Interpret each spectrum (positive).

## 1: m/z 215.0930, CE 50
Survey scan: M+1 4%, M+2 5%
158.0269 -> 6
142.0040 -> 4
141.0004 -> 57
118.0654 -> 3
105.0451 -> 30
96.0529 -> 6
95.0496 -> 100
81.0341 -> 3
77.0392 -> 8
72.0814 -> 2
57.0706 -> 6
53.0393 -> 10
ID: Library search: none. No formula scored well. Precursor loses C6H10O5 to 53.0393. RT = 16.8 min

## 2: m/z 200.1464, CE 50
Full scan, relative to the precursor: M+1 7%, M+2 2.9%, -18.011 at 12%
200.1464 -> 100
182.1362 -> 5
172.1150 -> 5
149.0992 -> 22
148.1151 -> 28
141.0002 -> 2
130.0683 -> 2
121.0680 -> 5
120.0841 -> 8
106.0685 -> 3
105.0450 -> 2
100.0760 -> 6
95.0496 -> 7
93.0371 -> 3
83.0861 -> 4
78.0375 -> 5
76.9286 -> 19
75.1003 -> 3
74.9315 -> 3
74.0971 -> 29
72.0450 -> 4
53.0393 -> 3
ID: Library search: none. No formula scored well. Precursor loses H2O to 182.1362, C2H4 to 172.1150. RT = 16.8 min

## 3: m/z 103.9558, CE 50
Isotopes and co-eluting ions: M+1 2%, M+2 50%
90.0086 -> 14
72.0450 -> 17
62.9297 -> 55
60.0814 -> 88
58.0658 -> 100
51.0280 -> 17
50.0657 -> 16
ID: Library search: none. No formula scored well. RT = 16.9 min

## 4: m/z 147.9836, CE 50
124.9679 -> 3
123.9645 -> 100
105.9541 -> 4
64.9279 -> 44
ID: Reads as inorganic or metal-containing ion. RT = 16.9 min

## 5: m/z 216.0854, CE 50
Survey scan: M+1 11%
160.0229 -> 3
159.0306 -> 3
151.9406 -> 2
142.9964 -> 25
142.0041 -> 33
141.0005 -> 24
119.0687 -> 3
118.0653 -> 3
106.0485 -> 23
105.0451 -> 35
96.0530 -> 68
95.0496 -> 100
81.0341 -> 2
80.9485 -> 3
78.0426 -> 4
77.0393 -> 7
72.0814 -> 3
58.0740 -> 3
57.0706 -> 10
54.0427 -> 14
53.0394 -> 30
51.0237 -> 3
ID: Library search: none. No formula scored well. RT = 17.0 min

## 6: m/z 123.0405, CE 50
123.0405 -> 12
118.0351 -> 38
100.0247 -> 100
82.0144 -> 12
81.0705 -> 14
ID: Likely magnesium adduct ion: MgC4H7N2O+. The spectrum may be mixed. RT = 17.1 min

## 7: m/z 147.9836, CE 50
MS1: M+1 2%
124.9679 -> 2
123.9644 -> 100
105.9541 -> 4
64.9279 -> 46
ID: Reads as inorganic or metal-containing ion. RT = 17.3 min

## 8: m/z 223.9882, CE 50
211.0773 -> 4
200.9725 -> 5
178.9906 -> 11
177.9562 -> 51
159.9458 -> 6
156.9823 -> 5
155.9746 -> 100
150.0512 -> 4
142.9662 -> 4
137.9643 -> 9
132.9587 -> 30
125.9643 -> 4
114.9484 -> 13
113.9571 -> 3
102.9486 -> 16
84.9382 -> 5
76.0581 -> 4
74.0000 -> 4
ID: Reads as inorganic or metal-containing ion. RT = 17.7 min

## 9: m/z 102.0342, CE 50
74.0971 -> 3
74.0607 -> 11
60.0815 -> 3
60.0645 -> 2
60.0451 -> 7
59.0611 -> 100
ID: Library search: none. No formula scored well. The spectrum may be mixed. RT = 17.7 min

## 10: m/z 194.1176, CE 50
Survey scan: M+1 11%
194.1175 -> 22 <C11H16NO2+ precursor>
176.0704 -> 2
135.0440 -> 100 <C8H7O2+ (C3H9N lost)>
107.0494 -> 5 <C7H7O+ (C4H9NO lost)>
58.0658 -> 22 <C3H8N+>
ID: [M]+ of C11H16NO2; best candidate, uncertain: (4-carboxyphenyl)methyl-trimethylazanium, C[N+](C)(C)Cc1ccc(C(=O)O)cc1. RT = 17.8 min.
Chance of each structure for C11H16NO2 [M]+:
  (4-carboxyphenyl)methyl-trimethylazanium, C[N+](C)(C)Cc1ccc(C(=O)O)cc1: 58%
  (3-carboxyphenyl)methyl-trimethylazanium, C[N+](C)(C)Cc1cccc(C(=O)O)c1: 6%
  something else: 36%

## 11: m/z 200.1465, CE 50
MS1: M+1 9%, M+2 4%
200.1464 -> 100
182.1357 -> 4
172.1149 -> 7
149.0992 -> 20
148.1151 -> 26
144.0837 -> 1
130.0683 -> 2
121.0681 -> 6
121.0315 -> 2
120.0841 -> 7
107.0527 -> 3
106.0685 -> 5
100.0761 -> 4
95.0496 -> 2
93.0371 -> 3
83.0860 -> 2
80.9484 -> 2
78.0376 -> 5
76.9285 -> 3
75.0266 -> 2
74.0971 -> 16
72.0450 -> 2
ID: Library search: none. No formula scored well. Precursor loses H2O to 182.1357, C2H4 to 172.1149. RT = 17.9 min

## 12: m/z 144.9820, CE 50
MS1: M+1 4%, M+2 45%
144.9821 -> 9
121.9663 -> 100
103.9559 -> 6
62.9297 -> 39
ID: Reads as inorganic or metal-containing ion. RT = 17.9 min

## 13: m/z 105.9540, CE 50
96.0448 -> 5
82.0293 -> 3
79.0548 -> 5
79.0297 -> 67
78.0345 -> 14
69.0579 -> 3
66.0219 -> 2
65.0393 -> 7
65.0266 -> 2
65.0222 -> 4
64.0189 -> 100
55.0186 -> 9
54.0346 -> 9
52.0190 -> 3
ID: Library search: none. No formula scored well. The spectrum may be mixed. RT = 18.0 min

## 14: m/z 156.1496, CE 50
139.1230 -> 5 <C8H15N2+ (NH3 lost)>
138.1026 -> 11
115.1062 -> 5
114.1028 -> 100 <C5H12N3+ (C3H6 lost)>
113.1076 -> 11 <C6H13N2+ (C2H5N lost)>
113.0950 -> 21
112.0872 -> 28 <C5H10N3+ (C3H8 lost)>
111.0920 -> 15 <C6H11N2+ (C2H7N lost)>
110.0716 -> 6
99.0921 -> 4 <C5H11N2+ (C3H7N lost)>
98.0968 -> 43 <C6H12N+ (C2H6N2 lost)>
98.0717 -> 52 <C4H8N3+ (C4H10 lost)>
97.0765 -> 11 <C5H9N2+ (C3H9N lost)>
96.0813 -> 4 <C6H10N+ (C2H8N2 lost)>
85.0766 -> 5 <C4H9N2+ (C4H9N lost)>
84.0562 -> 5 <C3H6N3+ (C5H12 lost)>
81.0705 -> 4
72.9378 -> 5
72.0814 -> 80 <C4H10N+ (C4H8N2 lost)>
70.0658 -> 13 <C4H8N+ (C4H10N2 lost)>
56.0502 -> 4 <C3H6N+>
55.0550 -> 12 <C4H7+>
ID: Likely formula C8H17N3 ([M+H]+, ion C8H18N3+). The spectrum may be mixed. RT = 18.0 min

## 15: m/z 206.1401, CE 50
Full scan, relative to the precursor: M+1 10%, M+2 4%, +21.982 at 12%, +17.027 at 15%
206.1399 -> 42 <C10H16N5+ precursor>
165.1137 -> 27 <C8H13N4+ (C2H3N lost)>
164.1183 -> 29 <C9H14N3+ (CH2N2 lost)>
164.0934 -> 39 <C7H10N5+ (C3H6 lost)>
163.0979 -> 47 <C8H11N4+ (C2H5N lost)>
148.0870 -> 48 <C8H10N3+ (C2H6N2 lost)>
136.0869 -> 27 <C7H10N3+ (C3H6N2 lost)>
124.0871 -> 34 <C6H10N3+ (C4H6N2 lost)>
123.0918 -> 40 <C7H11N2+ (C3H5N3 lost)>
123.0667 -> 30 <C5H7N4+ (C5H9N lost)>
122.0715 -> 100 <C6H8N3+ (C4H8N2 lost)>
121.0762 -> 27 <C7H9N2+ (C3H7N3 lost)>
113.9639 -> 43
112.0872 -> 29 <C5H10N3+ (C5H6N2 lost)>
111.0921 -> 37 <C6H11N2+ (C4H5N3 lost)>
110.0716 -> 40 <C5H8N3+ (C5H8N2 lost)>
109.0764 -> 43 <C6H9N2+ (C4H7N3 lost)>
97.0765 -> 39 <C5H9N2+>
95.0608 -> 44 <C5H7N2+>
81.0453 -> 28 <C4H5N2+>
70.0658 -> 34 <C4H8N+>
56.0502 -> 26 <C3H6N+>
ID: Best ion formula, uncertain: C10H16N5+. This scan alone may not settle the call. RT = 18.0 min

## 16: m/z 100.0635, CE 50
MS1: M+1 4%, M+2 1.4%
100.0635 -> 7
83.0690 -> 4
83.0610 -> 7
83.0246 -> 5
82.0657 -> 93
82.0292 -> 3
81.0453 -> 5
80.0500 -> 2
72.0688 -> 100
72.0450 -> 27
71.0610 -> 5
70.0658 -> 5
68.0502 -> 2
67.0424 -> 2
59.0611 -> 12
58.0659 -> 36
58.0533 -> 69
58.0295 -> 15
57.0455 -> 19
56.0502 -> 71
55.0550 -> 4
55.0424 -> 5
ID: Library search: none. No formula scored well. Precursor loses CO to 72.0688, C2H2O to 58.0533. RT = 18.0 min

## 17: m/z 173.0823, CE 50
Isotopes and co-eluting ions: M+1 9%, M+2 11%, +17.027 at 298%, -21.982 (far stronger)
173.0822 -> 20 <C9H9N4+ precursor>
158.0714 -> 18
148.0869 -> 65
147.0667 -> 22 <C7H7N4+ (C2H2 lost)>
135.0791 -> 100
134.0714 -> 94 <C7H8N3+ (C2HN lost)>
133.0760 -> 17 <C8H9N2+ (CN2 lost)>
133.0636 -> 25 <C7H7N3+•>
133.0509 -> 18 <C6H5N4+ (C3H4 lost)>
132.0558 -> 21 <C7H6N3+ (C2H3N lost)>
122.0714 -> 14
121.0763 -> 12
120.0559 -> 22 <C6H6N3+ (C3H3N lost)>
111.0556 -> 23
107.0607 -> 43 <C6H7N2+ (C3H2N2 lost)>
105.0451 -> 14 <C6H5N2+ (C3H4N2 lost)>
95.0609 -> 19 <C5H7N2+ (C4H2N2 lost)>
93.0452 -> 36 <C5H5N2+ (C4H4N2 lost)>
83.0609 -> 27
81.0453 -> 16 <C4H5N2+ (C5H4N2 lost)>
80.0501 -> 13 <C5H6N+ (C4H3N3 lost)>
66.0345 -> 14 <C4H4N+>
ID: Best ion formula, uncertain: C9H9N4+. The call may need more than this one scan. RT = 18.0 min

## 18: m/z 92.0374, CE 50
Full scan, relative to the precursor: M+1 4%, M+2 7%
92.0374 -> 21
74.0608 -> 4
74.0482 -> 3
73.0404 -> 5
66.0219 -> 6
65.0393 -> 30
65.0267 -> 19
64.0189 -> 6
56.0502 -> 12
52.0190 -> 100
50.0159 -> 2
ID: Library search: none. No formula scored well. Precursor loses HCN to 65.0267. RT = 18.0 min

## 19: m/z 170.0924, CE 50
152.1182 -> 18
146.9614 -> 16
128.9509 -> 20
128.1183 -> 45
126.1027 -> 17 <C6H12N3+ (CO2 lost)>
124.0871 -> 34 <C6H10N3+ (CH2O2 lost)>
114.1029 -> 20 <C5H12N3+ (C2O2 lost)>
112.0872 -> 33 <C5H10N3+ (C2H2O2 lost)>
111.0920 -> 100 <C6H11N2+ (CHNO2 lost)>
110.0716 -> 13 <C5H8N3+ (C2H4O2 lost)>
99.0921 -> 15 <C5H11N2+ (C2HNO2 lost)>
98.0717 -> 38 <C4H8N3+ (C3H4O2 lost)>
97.0765 -> 22 <C5H9N2+ (C2H3NO2 lost)>
86.0970 -> 29 <C5H12N+ (C2N2O2 lost)>
85.0766 -> 17 <C4H9N2+ (C3H3NO2 lost)>
84.0814 -> 43 <C5H10N+ (C2H2N2O2 lost)>
83.0610 -> 21 <C4H7N2+ (C3H5NO2 lost)>
72.0814 -> 31 <C4H10N+ (C3H2N2O2 lost)>
70.0658 -> 29 <C4H8N+>
59.0611 -> 37 <C2H7N2+>
58.0659 -> 12 <C3H8N+>
56.0502 -> 25 <C3H6N+>
ID: Likely formula C7H11N3O2 ([M+H]+, ion C7H12N3O2+). The spectrum may be mixed. RT = 18.0 min.
Chance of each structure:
  1-Methyl-L-histidine, Cn1cnc(CC(N)C(=O)O)c1 as [M+H]+: 6%
  3-methylhistidine, C[n+]1c[nH]cc1CC(N)C(=O)O as [M+H]+: 6%
  2-(1H-imidazol-5-ylmethylamino)propanoic acid, CC(NCc1cnc[nH]1)C(=O)O as [M+H]+: 4%
  something else: 84%

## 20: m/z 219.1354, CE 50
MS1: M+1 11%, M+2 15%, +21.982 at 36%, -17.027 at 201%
219.1345 -> 25 <C10H15N6+ precursor>
180.0767 -> 100
177.1135 -> 52
176.0930 -> 30 <C8H10N5+ (C2H5N lost)>
161.0822 -> 30 <C8H9N4+ (C2H6N2 lost)>
160.0869 -> 26 <C9H10N3+ (CH5N3 lost)>
149.0822 -> 31 <C7H9N4+ (C3H6N2 lost)>
137.0822 -> 47 <C6H9N4+ (C4H6N2 lost)>
136.0870 -> 87 <C7H10N3+ (C3H5N3 lost)>
135.0666 -> 28 <C6H7N4+ (C4H8N2 lost)>
134.0714 -> 40 <C7H8N3+ (C3H7N3 lost)>
122.0715 -> 31 <C6H8N3+ (C4H7N3 lost)>
111.0920 -> 49 <C6H11N2+>
110.0716 -> 58 <C5H8N3+>
109.0764 -> 58 <C6H9N2+>
108.0560 -> 30 <C5H6N3+>
97.0765 -> 31 <C5H9N2+>
95.0608 -> 42 <C5H7N2+>
94.0656 -> 24 <C6H8N+>
81.0453 -> 40 <C4H5N2+>
70.0658 -> 29 <C4H8N+>
68.0502 -> 32 <C4H6N+>
ID: Best ion formula, uncertain: C10H15N6+. RT = 18.0 min

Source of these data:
MS platform: Thermo Q Exactive HF hybrid Orbitrap
Sample: run type: pooled QC; material: Phytoplankton
Project: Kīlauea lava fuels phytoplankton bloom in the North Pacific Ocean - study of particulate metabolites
